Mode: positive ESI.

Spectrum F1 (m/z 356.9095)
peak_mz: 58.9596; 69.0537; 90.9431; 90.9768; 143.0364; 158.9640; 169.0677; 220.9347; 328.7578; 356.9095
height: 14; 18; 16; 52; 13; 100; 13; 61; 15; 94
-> Reads as inorganic or metal-containing ion. (p = 0.80). RT = 28.1 min CE 21.

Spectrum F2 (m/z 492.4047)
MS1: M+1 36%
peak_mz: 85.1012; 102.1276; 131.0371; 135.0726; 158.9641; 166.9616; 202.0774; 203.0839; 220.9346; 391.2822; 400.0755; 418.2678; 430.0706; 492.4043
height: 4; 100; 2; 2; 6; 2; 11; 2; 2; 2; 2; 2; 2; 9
ann: -; C6H16N+; -; -; -; -; -; -; -; -; -; -; -; C30H54NO4+ (precursor)
-> Tentative composition C30H54NO4+. (p = 0.74). RT = 28.1 min CE 21.
Candidates for C30H53NO4 [M+H]+, with the chance of each: CCCCCCNC(=O)CCC(C)C1CCC2C3C(O)CC4CC(O)CCC4(C)C3CC(O)C12C 30%; CCCCCCNC(=O)CCC(C)C1CCC2C3C(O)C(O)C4CC(O)CCC4(C)C3CCC12C (in silico) 4%; none of these 66%

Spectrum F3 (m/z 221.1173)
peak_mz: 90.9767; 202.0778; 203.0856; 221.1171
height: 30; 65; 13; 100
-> Tentative composition C13H17O3+. May be an in-source fragment. The spectrum may be mixed. RT = 28.1 min CE 21.

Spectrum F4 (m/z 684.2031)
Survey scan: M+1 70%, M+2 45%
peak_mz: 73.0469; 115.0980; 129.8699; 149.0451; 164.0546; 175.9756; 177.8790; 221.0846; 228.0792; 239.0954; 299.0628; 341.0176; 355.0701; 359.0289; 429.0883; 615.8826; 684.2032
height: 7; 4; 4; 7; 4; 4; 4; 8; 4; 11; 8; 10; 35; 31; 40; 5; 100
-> Reads as siloxane background ion. (p = 0.95). RT = 28.1 min CE 21.

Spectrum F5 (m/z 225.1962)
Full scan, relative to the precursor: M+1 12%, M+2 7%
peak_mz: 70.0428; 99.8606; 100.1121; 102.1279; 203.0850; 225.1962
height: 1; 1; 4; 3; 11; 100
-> Tentative composition C13H25N2O+. RT = 28.1 min CE 21.

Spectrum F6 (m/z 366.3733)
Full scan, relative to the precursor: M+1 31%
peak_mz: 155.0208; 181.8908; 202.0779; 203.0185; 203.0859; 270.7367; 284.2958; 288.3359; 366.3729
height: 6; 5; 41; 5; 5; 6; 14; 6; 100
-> Tentative composition C24H48NO+. This scan alone may not settle the call. RT = 28.1 min CE 21.

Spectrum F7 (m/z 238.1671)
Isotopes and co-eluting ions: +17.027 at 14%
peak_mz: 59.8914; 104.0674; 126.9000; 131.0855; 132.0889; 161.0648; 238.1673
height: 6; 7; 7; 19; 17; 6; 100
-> Tentative composition C18H21+. What was isolated is the M+1 isotope of that ion. RT = 28.2 min CE 21.

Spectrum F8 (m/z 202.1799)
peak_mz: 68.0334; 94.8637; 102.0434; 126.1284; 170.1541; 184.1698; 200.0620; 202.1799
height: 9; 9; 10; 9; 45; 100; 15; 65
ann: -; -; -; C8H16N+ loss of C3H8O2; C10H20NO+ loss of CH4O; C11H22NO+ loss of H2O; -; C11H24NO2+ (precursor)
-> Likely formula C11H23NO2 ([M+H]+, ion C11H24NO2+). (p = 0.82). RT = 28.1 min CE 21.

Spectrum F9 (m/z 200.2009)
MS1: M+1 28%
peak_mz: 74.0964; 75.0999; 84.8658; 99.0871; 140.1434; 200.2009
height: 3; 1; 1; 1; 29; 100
ann: C4H12N+; -; -; -; C9H18N+ loss of C3H8O; C12H26NO+ (precursor)
-> Likely formula C12H25NO ([M+H]+, ion C12H26NO+). (p = 0.81). RT = 28.1 min CE 21.

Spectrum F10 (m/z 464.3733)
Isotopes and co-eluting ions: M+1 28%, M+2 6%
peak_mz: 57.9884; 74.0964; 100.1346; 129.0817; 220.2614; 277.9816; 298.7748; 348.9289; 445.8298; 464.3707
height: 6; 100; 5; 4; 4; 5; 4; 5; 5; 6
ann: -; C4H12N+; -; -; -; -; -; -; -; C28H50NO4+ (precursor)
-> Tentative composition C28H50NO4+. This scan alone may not settle the call. (p = 0.87). RT = 28.2 min CE 21.

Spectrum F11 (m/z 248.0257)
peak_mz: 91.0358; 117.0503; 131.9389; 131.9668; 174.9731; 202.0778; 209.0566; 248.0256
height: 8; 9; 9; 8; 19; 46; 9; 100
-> Tentative composition C8H11ClN3O2S+. This scan alone may not settle the call. RT = 28.1 min CE 21.

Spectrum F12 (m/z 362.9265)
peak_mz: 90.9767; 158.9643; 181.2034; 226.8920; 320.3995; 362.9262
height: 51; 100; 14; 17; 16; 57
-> Reads as inorganic or metal-containing ion. (p = 0.65). RT = 28.1 min CE 21.

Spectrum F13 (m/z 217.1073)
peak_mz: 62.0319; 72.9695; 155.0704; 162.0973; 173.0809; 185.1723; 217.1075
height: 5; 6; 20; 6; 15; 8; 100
ann: -; -; C8H11O3+ loss of C2H6O2; -; C8H13O4+ loss of C2H4O; -; C10H17O5+ (precursor)
-> Tentative composition C10H17O5+. This scan alone may not settle the call. (p = 0.82) The spectrum may be mixed. RT = 28.1 min CE 21.
Candidates for C10H16O5 [M+H]+, with the chance of each: Lactone G (AA-DEG), O=C1CCCCC(=O)OCCOCCO1 10%; none of these 90%

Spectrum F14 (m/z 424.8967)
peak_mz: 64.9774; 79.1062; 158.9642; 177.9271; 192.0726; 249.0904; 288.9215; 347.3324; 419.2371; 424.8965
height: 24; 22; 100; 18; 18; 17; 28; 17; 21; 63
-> Reads as inorganic or metal-containing ion. This scan alone may not settle the call. (p = 0.78). RT = 28.1 min CE 21.

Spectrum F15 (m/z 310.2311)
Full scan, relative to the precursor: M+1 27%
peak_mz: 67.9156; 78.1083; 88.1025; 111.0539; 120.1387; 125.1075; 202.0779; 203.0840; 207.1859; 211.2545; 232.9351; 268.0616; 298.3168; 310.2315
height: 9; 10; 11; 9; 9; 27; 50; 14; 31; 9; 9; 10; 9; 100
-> Tentative composition C17H32N3S+. This scan alone may not settle the call. RT = 28.1 min CE 21.

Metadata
Organism or sample type: Homo sapiens; human cytomegalovirus
MS platform: Thermo Orbitrap Exploris 240
Strain: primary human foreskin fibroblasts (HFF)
Time: 72 hours post infection
Treatment: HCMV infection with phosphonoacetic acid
Material: cultured primary fibroblast cells
Method: positive mode, reversed phase C18
Dose: 100 ug/mL
Title: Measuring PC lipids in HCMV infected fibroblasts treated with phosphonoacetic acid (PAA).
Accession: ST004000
